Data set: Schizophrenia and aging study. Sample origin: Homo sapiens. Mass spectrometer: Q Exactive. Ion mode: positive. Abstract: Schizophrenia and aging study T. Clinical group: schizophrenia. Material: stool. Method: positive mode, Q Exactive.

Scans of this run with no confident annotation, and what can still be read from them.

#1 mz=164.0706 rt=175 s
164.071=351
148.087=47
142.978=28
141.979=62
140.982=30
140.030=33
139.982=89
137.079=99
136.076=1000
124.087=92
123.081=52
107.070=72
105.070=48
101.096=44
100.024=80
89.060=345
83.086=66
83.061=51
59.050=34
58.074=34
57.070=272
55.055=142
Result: Ion formula C9H10NO2+; adduct and structure open. This scan alone may not settle the call.
Chance of each structure for C9H11NO3 [M+H-H2O]+: 13% Tyrosine, NC(Cc1ccc(O)cc1)C(=O)O; 87% other
Annotated peaks: 164.071 C9H10NO2+ (precursor); 136.076 C8H10NO+ loss of CO; 105.070 C8H9+ loss of CHNO2; 55.055 C4H7+

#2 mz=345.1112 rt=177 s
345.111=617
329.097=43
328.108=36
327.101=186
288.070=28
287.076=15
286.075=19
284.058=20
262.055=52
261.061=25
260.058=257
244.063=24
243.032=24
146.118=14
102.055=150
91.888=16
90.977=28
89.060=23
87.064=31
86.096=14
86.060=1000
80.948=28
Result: C14H21N2O6S+; most likely C14H20N2O6S as [M+H]+. No structure assigned. This scan alone may not settle the call.
Annotated peaks: 345.111 C14H21N2O6S+ (precursor); 327.101 C14H19N2O5S+ loss of H2O; 260.058 C10H14NO5S+ loss of C4H7NO; 102.055 C4H8NO2+; 86.060 C4H8NO+

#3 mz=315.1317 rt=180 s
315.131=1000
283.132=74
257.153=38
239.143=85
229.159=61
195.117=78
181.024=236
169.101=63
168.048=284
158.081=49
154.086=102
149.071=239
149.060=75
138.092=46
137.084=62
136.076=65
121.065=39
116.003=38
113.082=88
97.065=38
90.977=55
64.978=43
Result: C15H20N2NaO4+; most likely C15H20N2O4 as [M+Na]+. No structure assigned. Another ion of the same compound would help confirm this.
Annotated peaks: 315.131 C15H20N2NaO4+ (precursor); 181.024 C7H5N2O4+; 169.101 C13H13+; 158.081 C7H12NO3+; 154.086 C8H12NO2+; 149.071 C8H9N2O+; 149.060 C9H9O2+; 138.092 C8H12NO+; 137.084 C8H11NO+•; 136.076 C8H10NO+; 121.065 C8H9O+; 97.065 C6H9O+

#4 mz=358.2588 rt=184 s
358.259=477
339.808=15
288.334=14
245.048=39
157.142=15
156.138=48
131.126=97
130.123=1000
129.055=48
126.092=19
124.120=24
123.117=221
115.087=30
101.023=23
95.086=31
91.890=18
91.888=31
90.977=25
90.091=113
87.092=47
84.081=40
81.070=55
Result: C19H36NO5+; most likely C19H35NO5 as [M+H]+. No structure assigned. Likely class: Fatty Acyls.
Annotated peaks: 358.259 C19H36NO5+ (precursor); 156.138 C9H18NO+; 130.123 C7H16NO+; 129.055 C6H9O3+; 123.117 C9H15+; 90.091 C4H12NO+; 81.070 C6H9+

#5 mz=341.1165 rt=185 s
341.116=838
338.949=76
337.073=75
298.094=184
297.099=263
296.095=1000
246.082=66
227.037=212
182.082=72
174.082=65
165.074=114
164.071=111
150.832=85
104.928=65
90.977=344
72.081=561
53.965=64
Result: [M+H]+ of C18H17ClN4O; a weak lead is O=CN1CCN(C2=Nc3cc(Cl)ccc3Nc3ccccc32)CC1 or something close to it. Likely class: Benzodiazepines. This scan alone may not settle the call.
Chance of each structure for C18H17ClN4O [M+H]+: 35% O=CN1CCN(C2=Nc3cc(Cl)ccc3Nc3ccccc32)CC1; 65% other
Annotated peaks: 341.116 C18H18ClN4O+ (precursor); 296.095 C17H15ClN3+ loss of CH3NO; 227.037 C13H8ClN2+; 72.081 C4H10N+

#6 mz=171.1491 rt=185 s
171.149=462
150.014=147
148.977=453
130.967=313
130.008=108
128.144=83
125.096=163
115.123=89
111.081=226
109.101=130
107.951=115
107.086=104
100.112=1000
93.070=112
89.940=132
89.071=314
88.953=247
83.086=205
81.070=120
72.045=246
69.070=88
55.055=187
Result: Ion formula probably C9H19N2O+.
Annotated peaks: 171.149 C9H19N2O+ (precursor); 128.144 C8H18N+ loss of HNCO; 125.096 C8H13O+ loss of CH6N2; 115.123 C6H15N2+ loss of C3H4O; 111.081 C7H11O+ loss of C2H8N2; 109.101 C8H13+ loss of CH6N2O; 107.086 C8H11+ loss of CH8N2O; 100.112 C6H14N+ loss of C3H5NO; 93.070 C7H9+ loss of C2H10N2O; 89.071 C3H9N2O+ loss of C6H10; 83.086 C6H11+ loss of C3H8N2O; 81.070 C6H9+ loss of C3H10N2O; 72.045 C3H6NO+ loss of C6H13N; 69.070 C5H9+; 55.055 C4H7+

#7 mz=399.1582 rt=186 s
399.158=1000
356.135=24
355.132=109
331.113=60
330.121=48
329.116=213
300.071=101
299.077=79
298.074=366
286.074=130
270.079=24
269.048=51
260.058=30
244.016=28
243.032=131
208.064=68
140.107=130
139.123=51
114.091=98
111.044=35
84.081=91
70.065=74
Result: Low-mass fragments fit 140.107 C8H14NO+, 139.123 C8H15N2+, 114.091 C6H12NO+, 111.044 C6H7O2+, 84.081 C5H10N+, 70.065 C4H8N+. Tentative formulas, best first: C18H27N2O6S+ (79% of fragment height); C21H24ClN4O2+ (79% of fragment height).

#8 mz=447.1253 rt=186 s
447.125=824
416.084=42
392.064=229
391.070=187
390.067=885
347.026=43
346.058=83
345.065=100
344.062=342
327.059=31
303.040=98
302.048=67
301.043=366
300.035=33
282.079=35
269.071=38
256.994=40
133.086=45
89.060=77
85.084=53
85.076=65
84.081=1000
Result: Low-mass fragments fit 89.060 C4H9O2+, 85.076 C4H9N2+, 84.081 C5H10N+.

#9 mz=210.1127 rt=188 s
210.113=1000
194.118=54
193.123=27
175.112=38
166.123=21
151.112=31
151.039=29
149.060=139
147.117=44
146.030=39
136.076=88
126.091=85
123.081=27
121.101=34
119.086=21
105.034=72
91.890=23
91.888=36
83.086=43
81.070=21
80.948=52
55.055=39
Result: C11H16NO3+; most likely C11H15NO3 as [M+H]+. No structure assigned.
Annotated peaks: 210.113 C11H16NO3+ (precursor); 166.123 C10H16NO+ loss of CO2; 151.112 C10H15O+ loss of CHNO2; 151.039 C8H7O3+ loss of C3H9N; 149.060 C9H9O2+ loss of C2H7NO; 136.076 C8H10NO+ loss of C3H6O2; 126.091 C7H12NO+ loss of C4H4O2; 123.081 C8H11O+ loss of C3H5NO2; 121.101 C9H13+ loss of C2H3NO3; 119.086 C9H11+ loss of C2H5NO3; 105.034 C7H5O+; 83.086 C6H11+; 81.070 C6H9+; 55.055 C4H7+

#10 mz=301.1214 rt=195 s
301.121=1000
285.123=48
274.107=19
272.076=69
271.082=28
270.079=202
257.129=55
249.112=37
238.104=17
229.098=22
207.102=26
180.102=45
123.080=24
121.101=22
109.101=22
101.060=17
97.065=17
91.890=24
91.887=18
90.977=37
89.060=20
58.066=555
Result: Losses from the precursor: CH5N to 270.079. Low-mass fragments fit 58.066 C3H8N+. Tentative formulas, best first: C13H21N2O4S+ (54% of fragment height).

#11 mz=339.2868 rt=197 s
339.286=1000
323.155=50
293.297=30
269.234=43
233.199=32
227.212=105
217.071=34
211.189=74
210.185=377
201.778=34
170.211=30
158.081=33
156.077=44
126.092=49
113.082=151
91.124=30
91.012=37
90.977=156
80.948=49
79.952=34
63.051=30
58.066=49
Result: Low-mass fragments fit 126.092 C7H12NO+, 113.082 C4H9N4+.

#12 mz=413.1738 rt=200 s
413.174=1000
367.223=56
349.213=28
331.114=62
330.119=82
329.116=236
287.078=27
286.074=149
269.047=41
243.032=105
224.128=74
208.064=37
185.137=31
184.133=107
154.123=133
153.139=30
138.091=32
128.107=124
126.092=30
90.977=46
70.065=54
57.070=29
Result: Low-mass fragments fit 154.123 C9H16NO+, 153.139 C9H17N2+, 138.091 C8H12NO+, 128.107 C7H14NO+, 126.092 C7H12NO+, 70.065 C4H8N+, 57.070 C4H9+. Tentative formulas, best first: C19H29N2O6S+ (81% of fragment height); C22H26ClN4O2+ (74% of fragment height).

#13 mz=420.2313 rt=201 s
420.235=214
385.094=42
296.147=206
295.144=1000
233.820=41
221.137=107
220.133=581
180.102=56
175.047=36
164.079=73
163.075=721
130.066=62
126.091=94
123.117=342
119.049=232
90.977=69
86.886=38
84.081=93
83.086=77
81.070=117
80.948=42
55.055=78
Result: Low-mass fragments fit 126.091 C7H12NO+, 123.117 C9H15+, 84.081 C5H10N+, 83.086 C6H11+, 81.070 C6H9+, 55.055 C4H7+. Tentative formulas, best first: C22H34N3O3S+ (63% of fragment height).

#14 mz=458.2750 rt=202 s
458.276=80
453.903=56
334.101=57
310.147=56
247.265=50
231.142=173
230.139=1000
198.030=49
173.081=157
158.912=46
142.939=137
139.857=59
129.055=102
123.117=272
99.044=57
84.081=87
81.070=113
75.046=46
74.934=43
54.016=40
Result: C23H40NO8+; most likely C23H39NO8 as [M+H]+. No structure assigned. Likely class: Carboxylic acids and derivatives.
Chance of each structure for C23H39NO8 [M+H]+: 22% CCOC(=O)CCC(=O)OCCN1C(C)(C)CC(OC(=O)CCC(=O)OCC)CC1(C)C (in silico); 78% other
Annotated peaks: 458.276 C23H40NO8+ (precursor); 230.139 C11H20NO4+; 173.081 C8H13O4+; 129.055 C6H9O3+; 123.117 C9H15+; 99.044 C5H7O2+; 84.081 C5H10N+; 81.070 C6H9+

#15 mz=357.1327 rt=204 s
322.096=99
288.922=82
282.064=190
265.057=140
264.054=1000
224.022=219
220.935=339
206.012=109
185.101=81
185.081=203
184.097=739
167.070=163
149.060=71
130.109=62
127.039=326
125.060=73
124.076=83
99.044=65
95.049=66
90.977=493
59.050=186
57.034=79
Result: [M+NH4]+ of C12H21NO8S; probably topiramate, CC1(C)OC2COC3(COS(N)(=O)=O)OC(C)(C)OC3C2O1 or a near isomer. Likely class: Dioxolopyrans.
Chance of each structure for C12H21NO8S [M+NH4]+: 86% topiramate, CC1(C)OC2COC3(COS(N)(=O)=O)OC(C)(C)OC3C2O1; 14% other
Annotated peaks: 322.096 C12H20NO7S+ loss of H2O + NH3; 282.064 C9H16NO7S+ loss of C3H9NO; 264.054 C9H14NO6S+ loss of C3H11NO2; 224.022 C6H10NO6S+; 185.081 C9H13O4+; 184.097 C9H14NO3+; 167.070 C9H11O3+; 149.060 C9H9O2+; 127.039 C6H7O3+; 125.060 C7H9O2+; 124.076 C7H10NO+; 99.044 C5H7O2+; 95.049 C6H7O+; 59.050 C3H7O+; 57.034 C3H5O+
